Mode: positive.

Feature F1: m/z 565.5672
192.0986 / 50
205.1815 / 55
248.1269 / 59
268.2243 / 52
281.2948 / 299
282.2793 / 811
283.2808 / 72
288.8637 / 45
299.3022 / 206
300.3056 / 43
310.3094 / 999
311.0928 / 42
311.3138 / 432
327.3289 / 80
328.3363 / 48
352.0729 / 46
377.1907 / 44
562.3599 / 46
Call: [M+H]+ of C36H72N2O2; a weak lead is N-[2-(hexadecanoylamino)ethyl]octadecanamide, CCCCCCCCCCCCCCCCCC(=O)NCCNC(=O)CCCCCCCCCCCCCCC or something close to it. A better scan would help confirm this. Observed at 564 s.
Fragment ions: 310.3094 C20H40NO+; 282.2793 C18H36NO+; 281.2948 C18H37N2+
Ranked candidates for C36H72N2O2 [M+H]+: N-[2-(hexadecanoylamino)ethyl]octadecanamide, CCCCCCCCCCCCCCCCCC(=O)NCCNC(=O)CCCCCCCCCCCCCCC 0.69; something else 0.31

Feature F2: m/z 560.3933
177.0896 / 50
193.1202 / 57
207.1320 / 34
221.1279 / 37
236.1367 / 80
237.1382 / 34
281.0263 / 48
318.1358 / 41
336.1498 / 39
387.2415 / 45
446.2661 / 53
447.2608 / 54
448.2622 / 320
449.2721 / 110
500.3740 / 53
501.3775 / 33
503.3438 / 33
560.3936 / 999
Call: Tentative composition C31H55NNaO6+. A better scan would help confirm this. Observed at 549 s.

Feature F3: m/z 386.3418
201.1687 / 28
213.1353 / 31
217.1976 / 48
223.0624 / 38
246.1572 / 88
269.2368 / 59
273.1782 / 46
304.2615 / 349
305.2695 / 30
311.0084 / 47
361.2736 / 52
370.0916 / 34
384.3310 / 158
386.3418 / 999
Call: Tentative composition C26H44NO+. A better scan would help confirm this. Observed at 544 s.

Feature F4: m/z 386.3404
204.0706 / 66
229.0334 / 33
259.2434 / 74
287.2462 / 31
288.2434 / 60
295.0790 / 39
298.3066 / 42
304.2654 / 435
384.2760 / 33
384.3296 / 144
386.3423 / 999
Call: Tentative composition C26H44NO+. A better scan would help confirm this. Observed at 543 s.

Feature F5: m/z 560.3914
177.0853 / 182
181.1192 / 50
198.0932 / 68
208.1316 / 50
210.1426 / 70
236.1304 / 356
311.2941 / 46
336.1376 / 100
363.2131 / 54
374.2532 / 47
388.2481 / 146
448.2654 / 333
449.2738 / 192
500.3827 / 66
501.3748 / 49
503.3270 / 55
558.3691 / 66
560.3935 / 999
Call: Tentative composition C31H55NNaO6+. A better scan would help confirm this. Observed at 550 s.

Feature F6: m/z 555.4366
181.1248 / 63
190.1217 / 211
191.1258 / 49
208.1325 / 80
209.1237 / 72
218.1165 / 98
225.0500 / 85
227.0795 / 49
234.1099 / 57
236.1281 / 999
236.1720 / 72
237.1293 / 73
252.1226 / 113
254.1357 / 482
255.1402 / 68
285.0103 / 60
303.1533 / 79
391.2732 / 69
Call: C31H59N2O6+; most likely C31H55NO6 as [M+NH4]+. No structure assigned. This ion alone may not settle the call. Observed at 556 s.
Fragment ions: 303.1533 C13H23N2O6+; 252.1226 C13H18NO4+; 236.1281 C13H18NO3+; 218.1165 C13H16NO2+; 208.1325 C12H18NO2+; 190.1217 C12H16NO+

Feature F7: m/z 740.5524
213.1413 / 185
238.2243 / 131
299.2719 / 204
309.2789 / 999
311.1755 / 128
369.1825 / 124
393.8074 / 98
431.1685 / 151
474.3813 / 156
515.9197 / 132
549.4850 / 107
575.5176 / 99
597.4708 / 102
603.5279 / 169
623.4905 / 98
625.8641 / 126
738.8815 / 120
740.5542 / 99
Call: Tentative composition C38H78NO12+. A better scan would help confirm this. Observed at 511 s.

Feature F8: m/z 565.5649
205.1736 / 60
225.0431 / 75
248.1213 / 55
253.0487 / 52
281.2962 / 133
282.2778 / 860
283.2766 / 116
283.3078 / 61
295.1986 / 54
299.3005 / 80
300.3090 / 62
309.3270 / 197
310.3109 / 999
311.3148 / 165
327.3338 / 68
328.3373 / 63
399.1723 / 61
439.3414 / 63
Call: [M+H]+ of C36H72N2O2; a weak lead is N-[2-(hexadecanoylamino)ethyl]octadecanamide, CCCCCCCCCCCCCCCCCC(=O)NCCNC(=O)CCCCCCCCCCCCCCC or something close to it. A better scan would help confirm this. Observed at 564 s.
Fragment ions: 310.3109 C20H40NO+; 309.3270 C20H41N2+; 282.2778 C18H36NO+; 281.2962 C18H37N2+
Ranked candidates for C36H72N2O2 [M+H]+: N-[2-(hexadecanoylamino)ethyl]octadecanamide, CCCCCCCCCCCCCCCCCC(=O)NCCNC(=O)CCCCCCCCCCCCCCC 0.69; something else 0.31

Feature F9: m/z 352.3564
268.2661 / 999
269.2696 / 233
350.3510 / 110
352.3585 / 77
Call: Tentative composition C23H46NO+. A better scan would help confirm this. Observed at 551 s.

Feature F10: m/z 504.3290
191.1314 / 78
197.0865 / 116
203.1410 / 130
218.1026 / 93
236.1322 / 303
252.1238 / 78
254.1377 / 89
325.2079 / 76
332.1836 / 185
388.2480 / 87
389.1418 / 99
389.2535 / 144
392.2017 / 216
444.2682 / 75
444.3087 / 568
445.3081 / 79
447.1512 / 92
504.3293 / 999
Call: Composition C27H47NNaO6+; not identified further. A better scan would help confirm this. Observed at 502 s.

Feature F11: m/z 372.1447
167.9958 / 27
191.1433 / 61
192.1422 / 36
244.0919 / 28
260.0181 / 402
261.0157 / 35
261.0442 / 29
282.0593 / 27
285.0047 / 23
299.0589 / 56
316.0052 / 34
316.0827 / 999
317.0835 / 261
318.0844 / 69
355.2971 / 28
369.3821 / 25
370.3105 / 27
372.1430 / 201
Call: Precursor loses C4H8 to 316.0827. Candidate ion formulas, none certain: C20H22NO6+ 0.27. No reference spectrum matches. Observed at 515 s.

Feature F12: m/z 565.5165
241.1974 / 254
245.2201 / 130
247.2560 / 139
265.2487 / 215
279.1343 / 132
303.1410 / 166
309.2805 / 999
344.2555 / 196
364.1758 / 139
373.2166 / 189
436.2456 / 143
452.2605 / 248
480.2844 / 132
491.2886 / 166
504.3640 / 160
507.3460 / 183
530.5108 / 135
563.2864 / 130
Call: Composition C36H69O4+; not identified further. A better scan would help confirm this. Much of the strong signal is not assigned to this ion. Observed at 516 s.

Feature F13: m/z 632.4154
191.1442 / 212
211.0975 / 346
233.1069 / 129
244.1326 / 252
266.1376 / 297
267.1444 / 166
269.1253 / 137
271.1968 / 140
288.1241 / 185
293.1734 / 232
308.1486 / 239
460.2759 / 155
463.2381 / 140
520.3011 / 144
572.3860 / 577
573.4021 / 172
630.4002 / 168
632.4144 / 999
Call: Tentative composition C36H58NO8+. A better scan would help confirm this. Observed at 542 s.

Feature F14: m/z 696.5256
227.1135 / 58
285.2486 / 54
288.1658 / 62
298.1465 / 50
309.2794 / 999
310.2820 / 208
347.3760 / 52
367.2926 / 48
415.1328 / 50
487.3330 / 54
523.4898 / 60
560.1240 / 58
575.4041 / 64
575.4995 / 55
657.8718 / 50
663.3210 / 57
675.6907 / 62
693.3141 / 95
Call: Likely CCCCCCCCC=CCCCCCCCC(=O)OCCOCCOCCOCCOCCOCCOCCOCCOCCO or a close isomer (C36H70O11, [M+NH4]+). A better scan would help confirm this. Observed at 511 s.
Fragment ions: 309.2794 C20H37O2+
Ranked candidates for C36H70O11 [M+NH4]+: CCCCCCCCC=CCCCCCCCC(=O)OCCOCCOCCOCCOCCOCCOCCOCCOCCO 0.70; something else 0.30

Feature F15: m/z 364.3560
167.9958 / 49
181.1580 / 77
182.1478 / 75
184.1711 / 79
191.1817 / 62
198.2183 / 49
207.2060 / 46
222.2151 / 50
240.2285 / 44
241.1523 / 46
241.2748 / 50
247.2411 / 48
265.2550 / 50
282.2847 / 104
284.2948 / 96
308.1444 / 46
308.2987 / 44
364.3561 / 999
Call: Tentative composition C24H46NO+. A better scan would help confirm this. Observed at 552 s.

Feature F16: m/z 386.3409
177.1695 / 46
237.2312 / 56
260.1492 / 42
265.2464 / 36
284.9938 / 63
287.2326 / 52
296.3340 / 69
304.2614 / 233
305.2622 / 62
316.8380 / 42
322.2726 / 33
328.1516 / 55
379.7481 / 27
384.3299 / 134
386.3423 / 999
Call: Tentative composition C26H44NO+. A better scan would help confirm this. Observed at 542 s.

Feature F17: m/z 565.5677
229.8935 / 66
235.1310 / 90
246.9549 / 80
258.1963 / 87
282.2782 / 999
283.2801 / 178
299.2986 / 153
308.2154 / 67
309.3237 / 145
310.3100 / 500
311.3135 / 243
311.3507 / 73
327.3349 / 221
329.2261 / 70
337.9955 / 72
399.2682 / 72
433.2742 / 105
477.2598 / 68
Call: [M+H]+ of C36H72N2O2; a weak lead is N-[2-(hexadecanoylamino)ethyl]octadecanamide, CCCCCCCCCCCCCCCCCC(=O)NCCNC(=O)CCCCCCCCCCCCCCC or something close to it. A better scan would help confirm this. Observed at 563 s.
Fragment ions: 310.3100 C20H40NO+; 282.2782 C18H36NO+
Ranked candidates for C36H72N2O2 [M+H]+: N-[2-(hexadecanoylamino)ethyl]octadecanamide, CCCCCCCCCCCCCCCCCC(=O)NCCNC(=O)CCCCCCCCCCCCCCC 0.69; something else 0.31

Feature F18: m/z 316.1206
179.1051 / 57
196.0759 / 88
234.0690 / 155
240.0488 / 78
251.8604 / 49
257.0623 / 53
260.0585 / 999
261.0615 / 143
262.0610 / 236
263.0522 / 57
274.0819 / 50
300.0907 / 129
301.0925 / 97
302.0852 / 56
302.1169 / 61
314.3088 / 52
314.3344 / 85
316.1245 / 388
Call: Tentatively Bumetrizole, Cc1cc(-n2nc3ccc(Cl)cc3n2)c(O)c(C(C)(C)C)c1 (C17H18ClN3O, [M+H]+). Likely class: Azoles. Observed at 542 s.
Fragment ions: 316.1245 precursor; 300.0907 C16H15ClN3O+ (CH4 lost); 260.0585 C13H11ClN3O+ (C4H8 lost); 196.0759 C13H10NO+ (C4H9ClN2 lost)
Ranked candidates for C17H18ClN3O [M+H]+: Bumetrizole, Cc1cc(-n2nc3ccc(Cl)cc3n2)c(O)c(C(C)(C)C)c1 0.62; something else 0.38

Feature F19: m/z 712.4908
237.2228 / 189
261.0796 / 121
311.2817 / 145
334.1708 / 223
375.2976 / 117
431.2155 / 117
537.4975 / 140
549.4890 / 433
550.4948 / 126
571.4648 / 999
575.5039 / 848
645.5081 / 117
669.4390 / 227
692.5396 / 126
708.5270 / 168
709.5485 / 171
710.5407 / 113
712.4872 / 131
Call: Tentatively the lipid PE 34:4 (C39H70NO8P, [M+H]+). Observed at 528 s.
Fragment ions: 712.4872 precursor; 669.4390 C36H64NO8P+•; 575.5039 C37H67O4+ (C2H4NO4P lost); 549.4890 C35H65O4+ (C4H6NO4P lost)

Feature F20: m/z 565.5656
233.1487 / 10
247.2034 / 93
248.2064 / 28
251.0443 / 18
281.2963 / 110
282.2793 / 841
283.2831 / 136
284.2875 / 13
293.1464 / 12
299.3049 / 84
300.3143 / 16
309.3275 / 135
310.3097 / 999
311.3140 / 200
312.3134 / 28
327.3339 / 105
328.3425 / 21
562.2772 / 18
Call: Likely N-[2-(hexadecanoylamino)ethyl]octadecanamide, CCCCCCCCCCCCCCCCCC(=O)NCCNC(=O)CCCCCCCCCCCCCCC or a close isomer (C36H72N2O2, [M+H]+). Likely class: Fatty Acyls. Observed at 571 s.
Fragment ions: 310.3097 C20H40NO+; 309.3275 C20H41N2+; 299.3049 C18H39N2O+; 282.2793 C18H36NO+
Ranked candidates for C36H72N2O2 [M+H]+: N-[2-(hexadecanoylamino)ethyl]octadecanamide, CCCCCCCCCCCCCCCCCC(=O)NCCNC(=O)CCCCCCCCCCCCCCC 0.73; something else 0.27

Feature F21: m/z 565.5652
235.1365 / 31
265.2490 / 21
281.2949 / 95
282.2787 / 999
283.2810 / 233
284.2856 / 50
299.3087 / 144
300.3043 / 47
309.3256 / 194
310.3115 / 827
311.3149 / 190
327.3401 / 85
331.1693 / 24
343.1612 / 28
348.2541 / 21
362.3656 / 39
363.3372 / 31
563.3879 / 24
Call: Likely N-[2-(hexadecanoylamino)ethyl]octadecanamide, CCCCCCCCCCCCCCCCCC(=O)NCCNC(=O)CCCCCCCCCCCCCCC or a close isomer (C36H72N2O2, [M+H]+). Likely class: Fatty Acyls. A better scan would help confirm this. Observed at 566 s.
Fragment ions: 310.3115 C20H40NO+; 309.3256 C20H41N2+; 282.2787 C18H36NO+; 281.2949 C18H37N2+
Ranked candidates for C36H72N2O2 [M+H]+: N-[2-(hexadecanoylamino)ethyl]octadecanamide, CCCCCCCCCCCCCCCCCC(=O)NCCNC(=O)CCCCCCCCCCCCCCC 0.74; something else 0.26

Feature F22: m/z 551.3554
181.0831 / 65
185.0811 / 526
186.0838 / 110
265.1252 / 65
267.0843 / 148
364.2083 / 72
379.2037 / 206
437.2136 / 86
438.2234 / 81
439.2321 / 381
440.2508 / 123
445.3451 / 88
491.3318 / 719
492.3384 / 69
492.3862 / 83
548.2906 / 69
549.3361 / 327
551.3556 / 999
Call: Tentative composition C29H52NaO8+. Observed at 540 s.
Fragment ions: 551.3556 precursor; 491.3318 C27H48NaO6+ (C2H4O2 lost); 438.2234 C21H35NaO8+•; 437.2136 C21H34NaO8+ (C8H18 lost); 267.0843 C11H16NaO6+; 185.0811 C9H13O4+; 181.0831 C8H14NaO3+

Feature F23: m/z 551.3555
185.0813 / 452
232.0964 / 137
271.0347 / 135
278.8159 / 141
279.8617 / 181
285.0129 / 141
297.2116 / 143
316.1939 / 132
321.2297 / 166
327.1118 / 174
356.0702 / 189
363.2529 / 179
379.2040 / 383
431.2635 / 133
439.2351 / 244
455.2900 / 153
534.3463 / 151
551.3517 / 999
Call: Tentative composition C29H52NaO8+. A better scan would help confirm this. Observed at 535 s.

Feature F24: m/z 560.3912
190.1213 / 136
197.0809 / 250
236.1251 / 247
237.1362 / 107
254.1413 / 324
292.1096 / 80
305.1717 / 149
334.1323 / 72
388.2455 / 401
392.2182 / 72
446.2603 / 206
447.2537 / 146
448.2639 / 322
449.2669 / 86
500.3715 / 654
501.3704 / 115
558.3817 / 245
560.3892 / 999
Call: Tentative composition C31H55NNaO6+. Observed at 553 s.
Fragment ions: 560.3892 precursor; 500.3715 C29H51NNaO4+ (C2H4O2 lost); 392.2182 C20H33NaO6+•; 388.2455 C21H35NNaO4+ (C10H20O2 lost); 305.1717 C16H26NaO4+; 237.1362 C13H19NO3+•; 236.1251 C11H19NNaO3+; 197.0809 C10H13O4+

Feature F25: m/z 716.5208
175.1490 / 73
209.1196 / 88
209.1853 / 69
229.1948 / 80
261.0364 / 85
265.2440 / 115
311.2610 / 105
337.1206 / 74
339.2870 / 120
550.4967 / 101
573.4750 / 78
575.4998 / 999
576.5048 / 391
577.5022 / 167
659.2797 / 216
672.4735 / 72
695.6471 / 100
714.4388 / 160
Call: Composition C39H75NO8P+; not identified further. Observed at 505 s.

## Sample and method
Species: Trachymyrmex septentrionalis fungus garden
Acquired on: maXis
Extract: dichloromethane/methanol
Material: fungus garden
Method: C18 reversed phase, ESI, maXis Q-TOF
Title: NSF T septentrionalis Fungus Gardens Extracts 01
